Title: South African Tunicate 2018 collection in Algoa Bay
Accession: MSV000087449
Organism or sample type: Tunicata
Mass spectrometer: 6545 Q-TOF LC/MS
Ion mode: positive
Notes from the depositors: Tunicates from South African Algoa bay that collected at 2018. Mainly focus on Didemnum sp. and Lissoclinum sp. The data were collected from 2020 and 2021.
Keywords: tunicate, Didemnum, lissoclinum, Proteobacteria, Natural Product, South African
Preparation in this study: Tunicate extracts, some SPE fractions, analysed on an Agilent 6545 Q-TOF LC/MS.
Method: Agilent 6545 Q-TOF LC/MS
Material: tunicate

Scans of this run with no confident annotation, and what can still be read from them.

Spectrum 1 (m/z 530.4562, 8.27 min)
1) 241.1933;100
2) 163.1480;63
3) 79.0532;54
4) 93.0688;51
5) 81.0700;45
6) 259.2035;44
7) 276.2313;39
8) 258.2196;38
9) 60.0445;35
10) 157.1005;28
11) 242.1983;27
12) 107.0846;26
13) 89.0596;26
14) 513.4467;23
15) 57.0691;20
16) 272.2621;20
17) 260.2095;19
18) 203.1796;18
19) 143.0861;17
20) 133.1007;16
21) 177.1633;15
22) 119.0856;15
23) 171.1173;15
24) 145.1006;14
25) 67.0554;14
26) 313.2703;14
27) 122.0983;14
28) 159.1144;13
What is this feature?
Ranked ion formulas (unconfirmed): C34H60NO3+ (80% of fragment height). If right, neutral C34H59NO3, [M+H]+. Assuming C34H60NO3+: assigned ions: 276.2313 C18H30NO+, 259.2035 C18H27O+, 258.2196 C18H28N+, 241.1933 C18H25+, 203.1796 C15H23+, 177.1633 C13H21+, 163.1480 C12H19+, 157.1005 C12H13+, 145.1006 C11H13+, 133.1007 C10H13+, 119.0856 C9H11+, 107.0846 C8H11+, 93.0688 C7H9+, 81.0700 C6H9+, 79.0532 C6H7+, 60.0445 C2H6NO+, 57.0691 C4H9+. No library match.

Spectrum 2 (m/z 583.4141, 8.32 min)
1) 147.1163;100 (C11H15+)
2) 133.1010;71 (C10H13+)
3) 171.1147;69
4) 583.4083;64 (C40H55O3+ precursor)
5) 173.1331;63
6) 119.0842;62 (C9H11+)
7) 135.1167;54 (C10H15+)
8) 155.1053;53 (C9H15O2+)
9) 145.1008;53 (C11H13+)
10) 121.1004;46 (C9H13+)
11) 300.2884;42
12) 209.1339;41
13) 157.1012;37 (C12H13+)
14) 107.0845;36 (C8H11+)
15) 143.0844;35 (C11H11+)
16) 211.1476;34 (C16H19+)
17) 105.0690;33 (C8H9+)
18) 123.1161;32 (C9H15+)
19) 60.0439;32
20) 183.1156;30 (C14H15+)
21) 225.1603;30
22) 109.1010;30 (C8H13+)
23) 197.1330;28
24) 261.1613;27 (C20H21+)
25) 201.1244;25
26) 185.1326;25 (C14H17+)
27) 135.0797;25 (C9H11O+)
28) 69.0693;24 (C5H9+)
Which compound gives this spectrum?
Tentative composition C40H55O3+.
Ranked candidates for C40H54O3 [M+H]+: Adonixanthin, CC(C=CC=C(C)C=CC1=C(C)CC(O)CC1(C)C)=CC=CC=C(C)C=CC=C(C)C=CC1=C(C)C(=O)C(O)CC1(C)C (13%) | not listed (87%)

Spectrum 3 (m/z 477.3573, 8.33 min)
1) 165.0904;100 (C10H13O2+)
2) 85.0279;59 (C4H5O2+)
3) 367.2834;57 (C22H39O4+)
4) 313.2735;55 (C19H37O3+)
5) 477.3564;49 (C29H49O5+ precursor)
6) 57.0700;37 (C4H9+)
7) 240.2672;34
8) 123.0777;23
9) 183.0986;19
10) 166.0933;16
11) 71.0857;16 (C5H11+)
12) 119.0859;15 (C9H11+)
13) 137.0957;14 (C9H13O+)
14) 148.0808;12
15) 95.0857;11 (C7H11+)
16) 314.2781;11
17) 55.0172;11 (C3H3O+)
18) 83.0857;10 (C6H11+)
19) 85.1003;9 (C6H13+)
20) 57.0344;9
21) 67.0532;9 (C5H7+)
22) 105.0687;8 (C8H9+)
23) 368.2879;8
24) 113.1331;8
25) 68.0568;7
26) 167.0692;7 (C9H11O3+)
27) 135.0792;7 (C9H11O+)
28) 111.1152;7
Identity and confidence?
Tentative composition C29H49O5+.

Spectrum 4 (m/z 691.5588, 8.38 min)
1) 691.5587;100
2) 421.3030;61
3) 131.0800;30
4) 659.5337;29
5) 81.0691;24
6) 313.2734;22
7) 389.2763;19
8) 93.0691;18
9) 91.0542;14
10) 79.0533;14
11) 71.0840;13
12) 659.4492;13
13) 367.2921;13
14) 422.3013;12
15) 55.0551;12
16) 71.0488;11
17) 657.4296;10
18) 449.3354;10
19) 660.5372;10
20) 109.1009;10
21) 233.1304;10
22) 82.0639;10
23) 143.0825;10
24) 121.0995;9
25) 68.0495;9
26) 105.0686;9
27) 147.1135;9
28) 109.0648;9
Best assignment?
Low-mass fragments fit 109.1009 C8H13+, 109.0648 C7H9O+, 105.0686 C8H9+, 93.0691 C7H9+, 91.0542 C7H7+, 82.0639 C5H8N+, 81.0691 C6H9+, 79.0533 C6H7+, 68.0495 C4H6N+. No confident formula. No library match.

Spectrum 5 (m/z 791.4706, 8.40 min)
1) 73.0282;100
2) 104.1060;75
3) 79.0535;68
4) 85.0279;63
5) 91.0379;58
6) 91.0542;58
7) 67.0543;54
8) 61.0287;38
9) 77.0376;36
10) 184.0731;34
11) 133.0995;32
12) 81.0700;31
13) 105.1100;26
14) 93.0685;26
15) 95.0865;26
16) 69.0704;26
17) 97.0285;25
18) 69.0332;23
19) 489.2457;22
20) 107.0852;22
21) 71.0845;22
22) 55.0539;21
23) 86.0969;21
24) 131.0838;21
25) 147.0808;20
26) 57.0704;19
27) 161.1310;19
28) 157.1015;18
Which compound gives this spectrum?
Low-mass fragments fit 161.1310 C12H17+, 107.0852 C8H11+, 104.1060 C5H14NO+, 97.0285 C5H5O2+, 91.0542 C7H7+, 91.0379 C3H7O3+, 86.0969 C5H12N+, 85.0279 C4H5O2+, 81.0700 C6H9+, 79.0535 C6H7+, 77.0376 C6H5+, 73.0282 C3H5O2+, 71.0845 C5H11+, 69.0704 C5H9+, 67.0543 C5H7+, 61.0287 C2H5O2+, 57.0704 C4H9+, 55.0539 C4H7+. No confident formula. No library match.

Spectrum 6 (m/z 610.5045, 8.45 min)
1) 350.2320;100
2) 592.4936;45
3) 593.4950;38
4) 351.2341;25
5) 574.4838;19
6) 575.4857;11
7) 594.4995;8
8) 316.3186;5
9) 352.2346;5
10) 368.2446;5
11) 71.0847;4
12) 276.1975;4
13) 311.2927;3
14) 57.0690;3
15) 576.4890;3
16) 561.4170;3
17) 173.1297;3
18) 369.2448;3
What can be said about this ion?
C36H68NO6+; most likely C36H67NO6 as [M+H]+. No structure assigned. Some main peaks are unassigned, so the spectrum may be mixed.

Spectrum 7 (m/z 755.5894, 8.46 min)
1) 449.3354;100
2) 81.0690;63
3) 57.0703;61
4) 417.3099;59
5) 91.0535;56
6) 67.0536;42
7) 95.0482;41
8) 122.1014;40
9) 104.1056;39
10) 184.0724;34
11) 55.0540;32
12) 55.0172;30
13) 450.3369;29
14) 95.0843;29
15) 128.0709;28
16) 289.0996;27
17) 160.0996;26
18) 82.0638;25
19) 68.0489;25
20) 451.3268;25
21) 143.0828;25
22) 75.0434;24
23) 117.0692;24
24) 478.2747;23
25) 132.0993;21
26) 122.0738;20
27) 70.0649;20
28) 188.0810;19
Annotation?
Low-mass fragments fit 128.0709 C6H10NO2+, 117.0692 C9H9+, 95.0843 C7H11+, 91.0535 C7H7+, 81.0690 C6H9+, 75.0434 C3H7O2+, 70.0649 C4H8N+, 68.0489 C4H6N+, 67.0536 C5H7+, 57.0703 C4H9+, 55.0540 C4H7+, 55.0172 C3H3O+. Ranked ion formulas (unconfirmed): C41H79N4O8+ (85% of fragment height). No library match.

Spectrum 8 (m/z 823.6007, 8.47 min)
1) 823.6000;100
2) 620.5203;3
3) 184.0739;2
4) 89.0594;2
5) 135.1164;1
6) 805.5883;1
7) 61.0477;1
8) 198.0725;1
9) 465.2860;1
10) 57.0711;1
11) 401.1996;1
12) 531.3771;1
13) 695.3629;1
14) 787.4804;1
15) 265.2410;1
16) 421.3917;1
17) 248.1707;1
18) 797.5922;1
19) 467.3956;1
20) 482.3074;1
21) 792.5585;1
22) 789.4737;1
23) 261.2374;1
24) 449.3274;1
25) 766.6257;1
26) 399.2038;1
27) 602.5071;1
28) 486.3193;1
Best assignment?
Mass differences fit H2O to 805.5883, CH5N to 792.5585, C8H13NO5 to 620.5203. Low-mass fragments fit 135.1164 C10H15+, 89.0594 C4H9O2+. No confident formula. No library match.

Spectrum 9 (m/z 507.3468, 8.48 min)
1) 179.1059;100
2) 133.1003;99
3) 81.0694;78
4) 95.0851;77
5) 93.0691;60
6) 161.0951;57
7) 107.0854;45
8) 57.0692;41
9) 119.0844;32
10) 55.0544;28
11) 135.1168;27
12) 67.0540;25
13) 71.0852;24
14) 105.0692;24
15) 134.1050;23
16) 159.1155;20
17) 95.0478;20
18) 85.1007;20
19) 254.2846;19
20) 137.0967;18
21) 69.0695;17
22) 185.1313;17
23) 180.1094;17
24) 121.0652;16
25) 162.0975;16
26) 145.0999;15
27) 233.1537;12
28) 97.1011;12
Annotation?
Low-mass fragments fit 159.1155 C12H15+, 145.0999 C11H13+, 135.1168 C10H15+, 133.1003 C10H13+, 121.0652 C8H9O+, 119.0844 C9H11+, 107.0854 C8H11+, 105.0692 C8H9+, 97.1011 C7H13+, 95.0851 C7H11+, 93.0691 C7H9+, 85.1007 C6H13+, 81.0694 C6H9+, 71.0852 C5H11+, 69.0695 C5H9+, 67.0540 C5H7+, 57.0692 C4H9+, 55.0544 C4H7+. No confident formula. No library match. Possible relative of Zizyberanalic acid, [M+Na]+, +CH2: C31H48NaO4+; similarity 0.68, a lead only.

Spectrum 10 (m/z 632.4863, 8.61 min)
1) 632.4854;100 (C36H67NNaO6+ precursor)
2) 95.0846;88 (C7H11+)
3) 55.0541;61 (C4H7+)
4) 107.0840;57
5) 83.0854;44 (C6H11+)
6) 57.0330;43 (C3H5O+)
7) 57.0697;40 (C4H9+)
8) 159.0773;39 (C9H12NaO+)
9) 145.1013;35 (C11H13+)
10) 77.0393;34
11) 79.0537;33 (C6H7+)
12) 158.1000;29
13) 105.0684;28
14) 91.0558;27
15) 183.1145;27
16) 142.0768;27 (C11H10+•)
17) 131.0847;27 (C10H11+)
18) 81.0694;27 (C6H9+)
19) 151.1108;27 (C10H15O+)
20) 214.1586;26 (C15H20N+)
21) 109.1001;26 (C8H13+)
22) 139.1117;25 (C9H15O+)
23) 133.0984;25
24) 187.1446;25
25) 148.1110;25 (C10H14N+)
26) 274.1813;25
27) 213.1240;25 (C13H18NaO+)
28) 290.1857;24
Identity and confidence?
Tentative composition C36H67NNaO6+. This ion alone may not settle the call.

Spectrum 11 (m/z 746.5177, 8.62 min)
1) 746.5181;100 (C41H73NNaO9+ precursor)
2) 334.2710;6
3) 320.2567;2 (C20H34NO2+)
4) 142.0860;2 (C7H12NO2+)
5) 185.0411;2 (C6H10NaO5+)
6) 478.2792;1 (C26H40NO7+)
7) 711.4802;1
8) 121.0995;1
9) 566.4526;1 (C35H61NNaO3+)
10) 79.0544;1 (C6H7+)
11) 84.0170;1
12) 202.0442;1
13) 335.2722;1
14) 112.0126;1
15) 93.0693;1 (C7H9+)
16) 138.0891;1 (C6H13NNaO+)
17) 492.2892;1 (C25H43NNaO7+)
18) 95.0847;1 (C7H11+)
19) 107.0850;1 (C8H11+)
20) 151.1094;1 (C8H16NaO+)
21) 69.0687;1 (C5H9+)
22) 201.1626;1 (C15H21+)
23) 568.4566;1 (C33H62NO6+)
24) 713.4955;1
25) 584.4650;1
26) 96.0178;1
27) 71.0843;1 (C5H11+)
28) 135.1154;1 (C10H15+)
Which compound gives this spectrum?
Tentatively the lipid HexCer 35:4;O3 (C41H73NO9, [M+Na]+). This ion alone may not settle the call.

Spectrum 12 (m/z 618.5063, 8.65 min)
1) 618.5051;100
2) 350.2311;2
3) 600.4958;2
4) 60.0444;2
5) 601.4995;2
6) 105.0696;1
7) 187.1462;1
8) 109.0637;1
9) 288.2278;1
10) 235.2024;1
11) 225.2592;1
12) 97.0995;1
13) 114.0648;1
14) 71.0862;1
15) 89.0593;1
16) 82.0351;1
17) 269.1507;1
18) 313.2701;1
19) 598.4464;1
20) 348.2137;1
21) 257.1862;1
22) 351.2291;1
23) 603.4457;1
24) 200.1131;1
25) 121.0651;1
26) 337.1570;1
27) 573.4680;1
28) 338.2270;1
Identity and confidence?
Mass differences fit H2O to 600.4958. Low-mass fragments fit 121.0651 C8H9O+, 105.0696 C8H9+, 89.0593 C4H9O2+, 71.0862 C5H11+, 60.0444 C2H6NO+. No confident formula. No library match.

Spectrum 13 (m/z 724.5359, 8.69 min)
1) 544.4699;100 (C35H62NO3+)
2) 724.5355;66 (C41H74NO9+ precursor)
3) 706.5223;65 (C41H72NO8+)
4) 241.1939;55 (C18H25+)
5) 545.4740;49
6) 562.4792;49 (C35H64NO4+)
7) 259.2047;48 (C18H27O+)
8) 707.5245;42
9) 163.1478;38 (C12H19+)
10) 93.0692;30 (C7H9+)
11) 60.0445;25 (C2H6NO+)
12) 563.4860;22 (C32H67O7+)
13) 286.2745;21 (C17H36NO2+)
14) 184.0744;17 (C12H10NO+)
15) 260.2066;16
16) 526.4645;16
17) 546.4836;15
18) 164.1497;15
19) 708.5317;13
20) 121.1000;13 (C9H13+)
21) 85.1011;12 (C6H13+)
22) 527.4650;12 (C32H63O5+)
23) 107.0857;11 (C8H11+)
24) 258.2189;10
25) 328.2823;10 (C19H38NO3+)
26) 243.2094;9 (C18H27+)
27) 81.0714;8
28) 382.3318;8 (C23H44NO3+)
Identity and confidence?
Likely the lipid HexCer 35:4;O3 (C41H73NO9, [M+H]+).

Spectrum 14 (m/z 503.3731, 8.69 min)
1) 57.0697;100 (C4H9+)
2) 71.0851;70 (C5H11+)
3) 81.0691;51 (C6H9+)
4) 85.1007;49 (C6H13+)
5) 79.0540;47 (C6H7+)
6) 95.0850;42 (C7H11+)
7) 107.0488;36 (C7H7O+)
8) 105.0707;34
9) 145.1018;25
10) 149.0949;25 (C10H13O+)
11) 111.0440;24 (C6H7O2+)
12) 67.0531;22 (C5H7+)
13) 55.0540;22 (C4H7+)
14) 95.0495;22 (C6H7O+)
15) 107.0856;21 (C8H11+)
16) 131.0843;20 (C10H11+)
17) 91.0530;19 (C7H7+)
18) 119.0851;18 (C9H11+)
19) 69.0704;18 (C5H9+)
20) 57.0332;17 (C3H5O+)
21) 93.0703;17 (C7H9+)
22) 89.0600;12
23) 147.0798;12 (C10H11O+)
24) 132.0874;11
25) 129.0704;11
26) 109.1006;10 (C8H13+)
27) 117.0675;9
28) 121.1003;9 (C9H13+)
What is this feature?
Tentative composition C31H51O5+.

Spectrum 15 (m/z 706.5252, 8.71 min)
1) 706.5225;100 (C41H72NO8+ precursor)
2) 241.1943;90 (C18H25+)
3) 163.1483;82 (C12H19+)
4) 544.4719;44 (C35H62NO3+)
5) 93.0692;42 (C7H9+)
6) 258.2220;34 (C18H28N+)
7) 286.2736;34 (C17H36NO2+)
8) 313.2728;33 (C19H37O3+)
9) 259.2047;31 (C18H27O+)
10) 545.4801;19 (C35H63NO3+•)
11) 242.1973;19
12) 107.0842;18 (C8H11+)
13) 526.4622;17 (C35H60NO2+)
14) 229.1925;17
15) 383.3314;15 (C27H43O+)
16) 314.2761;14
17) 143.0856;14 (C11H11+)
18) 382.3299;13 (C23H44NO3+)
19) 528.4780;12 (C35H62NO2+)
20) 164.1495;12
21) 637.4786;11
22) 81.0694;10 (C6H9+)
23) 92.0579;10
24) 85.1005;10 (C6H13+)
25) 339.2845;10
26) 276.2318;9 (C18H30NO+)
27) 328.2813;9
28) 527.4656;9 (C32H63O5+)
Annotation?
Tentatively the lipid HexCer 35:4;O3 (C41H73NO9, [M+H-H2O]+).

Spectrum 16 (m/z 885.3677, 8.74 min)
1) 885.3674;100 (C53H59O8P2+ precursor)
2) 119.0853;8 (C9H11+)
3) 767.2901;8
4) 807.3204;5 (C47H53O8P2+)
5) 768.2904;4
6) 689.2420;3
7) 91.0534;3 (C7H7+)
8) 808.3271;2 (C47H54O8P2+•)
9) 611.1963;1
10) 690.2436;1
11) 769.2957;1
12) 120.0891;1
13) 729.2715;1 (C41H47O8P2+)
14) 649.2094;1
15) 544.5076;1
16) 83.0489;1 (C5H7O+)
17) 571.1566;1 (C36H29O3P2+)
18) 809.3260;1
19) 453.0780;1 (C27H19O3P2+)
20) 357.1190;1
21) 92.0585;1
22) 325.2974;1
23) 532.1322;1
Which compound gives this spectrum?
Tentatively CC(C)(c1ccccc1)c1ccc(OP2(=O)OCC3(CO2)COP(=O)(Oc2ccc(C(C)(C)c4ccccc4)cc2C(C)(C)c2ccccc2)OC3)c(C(C)(C)c2ccccc2)c1 (C53H58O8P2, [M+H]+).
Ranked candidates for C53H58O8P2 [M+H]+: CC(C)(c1ccccc1)c1ccc(OP2(=O)OCC3(CO2)COP(=O)(Oc2ccc(C(C)(C)c4ccccc4)cc2C(C)(C)c2ccccc2)OC3)c(C(C)(C)c2ccccc2)c1 (53%) | not listed (47%)

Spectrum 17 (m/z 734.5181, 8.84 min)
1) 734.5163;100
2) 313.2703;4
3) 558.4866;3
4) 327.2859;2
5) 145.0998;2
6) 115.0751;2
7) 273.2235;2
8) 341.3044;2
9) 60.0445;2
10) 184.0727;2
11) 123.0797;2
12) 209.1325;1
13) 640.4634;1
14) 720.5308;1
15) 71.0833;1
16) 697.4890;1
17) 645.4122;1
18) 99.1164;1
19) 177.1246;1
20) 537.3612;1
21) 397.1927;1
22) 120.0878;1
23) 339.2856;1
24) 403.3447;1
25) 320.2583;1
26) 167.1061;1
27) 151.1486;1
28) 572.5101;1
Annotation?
Mass differences fit C6H8O6 to 558.4866. Low-mass fragments fit 145.0998 C11H13+, 115.0751 C6H11O2+, 99.1164 C7H15+, 60.0445 C2H6NO+. No confident formula. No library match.

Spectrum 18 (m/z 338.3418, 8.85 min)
1) 83.0852;100 (C6H11+)
2) 97.1006;72 (C7H13+)
3) 69.0701;61 (C5H9+)
4) 57.0696;49 (C4H9+)
5) 95.0852;49 (C7H11+)
6) 149.1314;34 (C11H17+)
7) 71.0850;34 (C5H11+)
8) 111.1159;33 (C8H15+)
9) 81.0694;32 (C6H9+)
10) 107.0849;32 (C8H11+)
11) 55.0543;30 (C4H7+)
12) 121.1008;30 (C9H13+)
13) 85.1011;30 (C6H13+)
14) 125.0953;29 (C8H13O+)
15) 100.0745;28 (C5H10NO+)
16) 114.0910;26 (C6H12NO+)
17) 111.0796;23 (C7H11O+)
18) 109.1004;22 (C8H13+)
19) 338.3408;20 (C22H44NO+ precursor)
20) 135.1167;19 (C10H15+)
21) 303.3028;17 (C22H39+)
22) 321.3126;16 (C22H41O+)
23) 139.1112;15 (C9H15O+)
24) 123.1159;14 (C9H15+)
25) 128.1059;13 (C7H14NO+)
26) 70.0732;12
27) 57.0329;12 (C3H5O+)
28) 71.0492;10 (C4H7O+)
Best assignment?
C22H44NO+; most likely C22H43NO as [M+H]+. No structure assigned. Class: Fatty Acyls.

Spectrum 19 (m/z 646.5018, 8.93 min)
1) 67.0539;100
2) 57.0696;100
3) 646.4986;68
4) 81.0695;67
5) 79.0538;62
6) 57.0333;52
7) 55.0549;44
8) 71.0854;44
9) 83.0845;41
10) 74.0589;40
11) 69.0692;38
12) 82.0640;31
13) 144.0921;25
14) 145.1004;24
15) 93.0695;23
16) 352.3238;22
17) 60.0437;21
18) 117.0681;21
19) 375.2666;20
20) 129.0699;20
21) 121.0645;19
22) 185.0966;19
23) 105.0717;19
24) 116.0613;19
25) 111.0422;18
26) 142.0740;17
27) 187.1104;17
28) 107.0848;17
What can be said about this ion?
Low-mass fragments fit 145.1004 C11H13+, 129.0699 C10H9+, 121.0645 C8H9O+, 107.0848 C8H11+, 93.0695 C7H9+, 83.0845 C6H11+, 82.0640 C5H8N+, 81.0695 C6H9+, 79.0538 C6H7+, 74.0589 C3H8NO+, 71.0854 C5H11+, 69.0692 C5H9+, 67.0539 C5H7+, 60.0437 C2H6NO+, 57.0696 C4H9+, 57.0333 C3H5O+, 55.0549 C4H7+. Ranked ion formulas (unconfirmed): C39H68NO6+ (89% of fragment height). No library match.
